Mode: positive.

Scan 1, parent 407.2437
strong (>30%): 361.238 [C22H33O4+] 329.224 165.031 113.060 [C6H9O2+] 151.112 [C10H15O+] 193.123 [C12H17O2+] 223.097 [C12H15O4+]
medium (5-30%): 343.228 [C22H31O3+] 389.241 233.154 [C15H21O2+] 357.219 123.117 [C9H15+] 109.065 [C7H9O+] 219.138 [C14H19O2+] 169.123 [C10H17O2+] 191.144 [C13H19O+] 179.107 [C11H15O2+] 189.164 [C14H21+] 407.241 [C23H35O6+ (precursor)] 113.024 [C5H5O3+] 95.086 [C7H11+] 371.223 [C23H31O4+] 111.081 [C7H11O+] 325.216 [C22H29O2+] 175.112 [C12H15O+] 135.117 [C10H15+] 261.149 [C16H21O3+] 81.070 [C6H9+] 137.036 245.131 189.068 173.133 [C13H17+] 231.117 139.076 [C8H11O2+] 109.101 [C8H13+] 259.147 [C20H19+]
Likely formula C23H34O6 ([M+H]+, ion C23H35O6+). (p = 0.89). RT = 10.2 min

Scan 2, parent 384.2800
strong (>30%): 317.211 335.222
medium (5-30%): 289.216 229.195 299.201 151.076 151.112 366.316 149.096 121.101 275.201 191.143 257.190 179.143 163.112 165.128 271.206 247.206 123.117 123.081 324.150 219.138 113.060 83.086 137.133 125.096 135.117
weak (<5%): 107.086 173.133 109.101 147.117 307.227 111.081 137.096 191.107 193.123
Fragments with one fitting formula: 137.133 C10H17+, 135.117 C10H15+, 123.117 C9H15+, 121.101 C9H13+, 83.086 C6H11+. RT = 10.3 min

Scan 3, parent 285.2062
strong (>30%): 221.154 [C14H21O2+] 113.060 [C6H9O2+] 193.159 [C13H21O+] 83.086 [C6H11+]
medium (5-30%): 175.148 [C13H19+] 143.107 [C8H15O2+] 129.091 [C7H13O2+] 147.117 [C11H15+] 111.081 [C7H11O+] 203.143 [C14H19O+] 135.117 [C10H15+] 133.101 [C10H13+] 109.101 [C8H13+] 137.096 [C9H13O+] 253.180 [C15H25O3+] 177.128 151.112 [C10H15O+]
weak (<5%): 121.101 [C9H13+] 129.055 [C6H9O3+] 125.096 [C8H13O+] 95.086 [C7H11+] 123.081 [C8H11O+] 225.185 [C14H25O2+] 235.169 157.123 107.086 123.117 119.086 101.060 161.096 97.101 165.091 165.164 137.133
Likely formula C16H28O4 ([M+H]+, ion C16H29O4+). (p = 0.89). RT = 10.5 min

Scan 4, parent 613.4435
strong (>30%): 313.212 [C16H29N2O4+] 117.066 [C4H9N2O2+] 581.417 [C32H57N2O7+] 295.202 [C16H27N2O3+]
medium (5-30%): 100.039 [C4H6NO2+] 196.170 [C12H22NO+] 331.223 [C16H31N2O5+] 296.186 [C16H26NO4+] 135.077 [C4H11N2O3+] 179.143 [C12H19O+] 95.086 [C7H11+] 99.056 [C4H7N2O+] 161.133 [C12H17+] 89.071 [C3H9N2O+] 81.070 [C6H9+] 137.133 [C10H17+] 161.056 [C5H9N2O4+]
weak (<5%): 208.170 [C13H22NO+] 278.175 563.407 277.191 214.181 250.181 119.086 133.101 135.117 115.050 118.050
Likely formula C33H60N2O8 ([M+H]+, ion C33H61N2O8+). (p = 0.90). RT = 10.5 min

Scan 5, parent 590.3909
strong (>30%): 261.185 [C17H25O2+] 233.190 [C16H25O+] 321.206 [C19H29O4+] 289.180 [C18H25O3+] 339.217 [C19H31O5+] 307.190 [C18H27O4+] 101.060 [C5H9O2+] 243.175 [C17H23O+] 541.338 [C29H49O9+]
medium (5-30%): 251.128 [C14H19O4+] 279.196 [C17H27O3+] 293.212 [C18H29O3+] 251.201 [C16H27O2+] 99.081 [C6H11O+] 139.075 [C8H11O2+] 271.170 [C18H23O2+] 151.112 [C10H15O+] 205.195 [C15H25+] 423.274 311.223 [C18H31O4+] 147.117 [C11H15+] 133.101 [C10H13+] 215.180 [C16H23+] 205.123 [C13H17O2+] 81.070 [C6H9+] 555.351 [C30H51O9+] 195.138 [C12H19O2+] 153.128 [C10H17O+] 111.117 [C8H15+] 83.086 [C6H11+] 135.081 [C9H11O+] 159.118 [C12H15+] 109.101 [C8H13+] 149.133 [C11H17+] 173.132 [C13H17+] 177.128 [C12H17O+]
Likely formula C30H52O10 ([M+NH4]+, ion C30H56NO10+). A better scan would help confirm this. (p = 0.81). RT = 10.5 min.
Candidates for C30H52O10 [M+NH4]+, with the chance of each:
14% CC(C)(C)CC(C)(C)c1ccc(OCCOCCOCCOCCOCCOCCOCCOCC(=O)O)cc1 (in silico)
6% CCCCCCCCc1ccc(OCCOCCOCCOCCOCCOCCOCCOCC(=O)O)cc1
80% none of these

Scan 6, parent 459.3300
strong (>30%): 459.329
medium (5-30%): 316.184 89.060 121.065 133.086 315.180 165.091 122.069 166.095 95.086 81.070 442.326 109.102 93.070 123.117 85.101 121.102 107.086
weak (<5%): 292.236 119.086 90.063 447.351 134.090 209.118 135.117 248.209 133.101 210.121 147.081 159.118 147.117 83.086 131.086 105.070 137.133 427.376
Fragments with one fitting formula: 159.118 C12H15+, 147.117 C11H15+, 137.133 C10H17+, 135.117 C10H15+, 133.101 C10H13+, 131.086 C10H11+, 123.117 C9H15+, 121.102 C9H13+, 119.086 C9H11+, 109.102 C8H13+, 107.086 C8H11+, 105.070 C8H9+, 95.086 C7H11+, 93.070 C7H9+, 89.060 C4H9O2+, 85.101 C6H13+, 83.086 C6H11+, 81.070 C6H9+. RT = 10.7 min

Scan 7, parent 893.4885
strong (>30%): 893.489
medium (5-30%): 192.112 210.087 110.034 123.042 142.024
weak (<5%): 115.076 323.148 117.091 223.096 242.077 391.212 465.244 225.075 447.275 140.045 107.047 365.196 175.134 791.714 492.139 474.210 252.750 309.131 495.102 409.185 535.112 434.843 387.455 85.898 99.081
Fragments with one fitting formula: 140.045 C5H6N3O2+, 110.034 C4H4N3O+. RT = 10.9 min

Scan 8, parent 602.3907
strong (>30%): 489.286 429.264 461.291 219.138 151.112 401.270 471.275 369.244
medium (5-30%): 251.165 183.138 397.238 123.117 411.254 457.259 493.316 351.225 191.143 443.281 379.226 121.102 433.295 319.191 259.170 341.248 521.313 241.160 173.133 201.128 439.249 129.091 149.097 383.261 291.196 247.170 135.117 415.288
Fragments with one fitting formula: 173.133 C13H17+, 135.117 C10H15+, 123.117 C9H15+, 121.102 C9H13+. RT = 10.9 min

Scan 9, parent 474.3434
strong (>30%): 474.350 397.295 379.285 407.281 319.264 [C21H35O2+] 361.275
medium (5-30%): 347.260 [C22H35O3+] 81.070 [C6H9+] 207.138 [C13H19O2+] 95.086 [C7H11+] 121.101 [C9H13+] 123.117 [C9H15+] 393.265 109.101 [C8H13+] 425.292 301.252 [C21H33O+] 329.246 133.102 [C10H13+] 107.086 [C8H11+] 83.086 [C6H11+] 135.117 [C10H15+] 119.086 [C9H11+] 175.148 [C13H19+] 161.133 [C12H17+] 447.349 171.118 [C13H15+] 105.070 [C8H9+] 135.081 [C9H11O+] 397.238 147.117 [C11H15+] 259.243 [C19H31+] 137.097 [C9H13O+] 149.097 [C10H13O+] 143.071 [C7H11O3+] 365.270 [C22H37O4+] 97.101 [C7H13+]
Best ion formula, uncertain: C23H49NNaO7+. Another ion of the same compound would help confirm this. (p = 0.54). RT = 10.9 min

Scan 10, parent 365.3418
strong (>30%): 89.060 151.097 152.100
medium (5-30%): 90.063 85.101 [C6H13+] 123.117 [C9H15+] 324.245 83.086 [C6H11+] 133.086 137.133 [C10H17+] 81.070 [C6H9+] 109.101 [C8H13+] 95.086 [C7H11+] 347.255 107.070 134.089
weak (<5%): 333.279 107.086 [C8H11+] 154.882 151.148 268.848 319.338 97.101 111.117
The ion is C24H45O2+. A better scan would help confirm this. (p = 0.98). RT = 11.3 min

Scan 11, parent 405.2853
strong (>30%): 75.044 [C3H7O2+] 85.101 [C6H13+] 103.039 [C4H7O3+]
medium (5-30%): 83.086 [C6H11+] 95.086 [C7H11+] 97.101 [C7H13+] 109.101 [C8H13+] 81.070 [C6H9+] 133.102 [C10H13+] 111.117 [C8H15+] 121.101 [C9H13+] 255.232 [C16H31O2+] 123.117 [C9H15+]
weak (<5%): 147.116 [C11H15+] 369.314 107.086 [C8H11+] 387.325 135.117 [C10H15+] 135.065 [C5H11O4+] 141.091 387.278 205.195 149.132 91.039 359.334 109.065 119.086 291.904 137.133 165.127 145.102 93.070 123.081 105.924
Best ion formula, uncertain: C21H41O7+. (p = 0.56). RT = 11.3 min

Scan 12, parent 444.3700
strong (>30%): 444.367 [C25H50NO5+ (precursor)]
medium (5-30%): 111.044 [C6H7O2+] 267.268 [C18H35O+] 123.117 [C9H15+] 95.086 [C7H11+] 141.128 [C9H17O+] 81.070 [C6H9+] 129.055 [C6H9O3+] 115.076 [C6H11O2+] 285.278 [C18H37O2+] 109.101 [C8H13+] 161.082 [C7H13O4+] 143.070 [C7H11O3+] 83.086 [C6H11+] 101.060 [C5H9O2+] 285.205 [C16H29O4+] 395.314 [C24H43O4+]
weak (<5%): 169.122 [C10H17O2+] 97.101 [C7H13+] 403.318 311.295 [C20H39O2+] 83.049 [C5H7O+] 249.258 [C18H33+] 239.237 [C16H31O+] 137.133 [C10H17+] 135.117 [C10H15+] 121.102 [C9H13+] 111.117 [C8H15+] 377.305 [C24H41O3+] 97.065 [C6H9O+] 363.290 [C23H39O3+] 281.285 [C19H37O+] 253.252 [C17H33O+] 133.101 [C10H13+] 151.148 [C11H19+] 408.361
Best ion formula, uncertain: C25H50NO5+. (p = 0.85). RT = 11.4 min

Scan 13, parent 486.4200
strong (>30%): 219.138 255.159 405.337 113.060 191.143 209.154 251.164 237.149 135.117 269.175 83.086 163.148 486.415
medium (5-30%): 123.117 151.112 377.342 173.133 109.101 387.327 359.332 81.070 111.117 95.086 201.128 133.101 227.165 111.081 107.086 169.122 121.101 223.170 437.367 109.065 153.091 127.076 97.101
Fragments with one fitting formula: 173.133 C13H17+, 163.148 C12H19+, 135.117 C10H15+, 133.101 C10H13+, 123.117 C9H15+, 121.101 C9H13+, 111.117 C8H15+, 109.101 C8H13+, 107.086 C8H11+, 97.101 C7H13+, 95.086 C7H11+, 83.086 C6H11+, 81.070 C6H9+. RT = 11.5 min

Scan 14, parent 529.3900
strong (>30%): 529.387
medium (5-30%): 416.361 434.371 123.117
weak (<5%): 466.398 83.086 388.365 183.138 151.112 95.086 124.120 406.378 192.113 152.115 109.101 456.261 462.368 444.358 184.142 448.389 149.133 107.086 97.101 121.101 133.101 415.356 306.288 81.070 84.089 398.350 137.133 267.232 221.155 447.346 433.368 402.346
Best ion formula, uncertain: C29H54NO7+. What was isolated is the M+1 isotope of that ion. RT = 11.5 min

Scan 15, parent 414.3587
strong (>30%): 373.255 396.423 396.365 95.086 [C7H11+] 193.160 [C13H21O+] 83.086 [C6H11+] 319.301 [C22H39O+] 109.102 [C8H13+] 81.070 [C6H9+] 347.296 [C23H39O2+]
medium (5-30%): 133.101 [C10H13+] 301.290 [C22H37+] 382.312 373.165 129.092 [C7H13O2+] 137.133 [C10H17+] 135.117 [C10H15+] 97.102 [C7H13+] 111.117 [C8H15+] 123.117 [C9H15+] 366.413 221.155 [C14H21O2+] 121.101 [C9H13+] 107.086 [C8H11+] 378.415 396.321 99.044 [C5H7O2+] 211.171 271.157 161.134 119.086 [C9H11+] 92.957 396.276
Best ion formula, uncertain: C24H48NO4+. (p = 0.81). RT = 11.5 min

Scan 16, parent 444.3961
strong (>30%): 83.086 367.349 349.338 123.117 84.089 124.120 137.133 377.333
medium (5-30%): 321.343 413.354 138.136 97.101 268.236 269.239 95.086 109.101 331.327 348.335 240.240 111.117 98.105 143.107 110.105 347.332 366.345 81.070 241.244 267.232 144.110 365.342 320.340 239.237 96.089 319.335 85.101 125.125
Best ion formula, uncertain: C26H52NO4+. What was isolated is the M+2 isotope of that ion. RT = 11.9 min

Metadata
Source given for the study: environmental samples
Acquired on: Q Exactive
Extract: solid-phase extraction (PPL)
Material: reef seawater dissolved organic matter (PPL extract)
Setting: coral reef, Moorea
Study: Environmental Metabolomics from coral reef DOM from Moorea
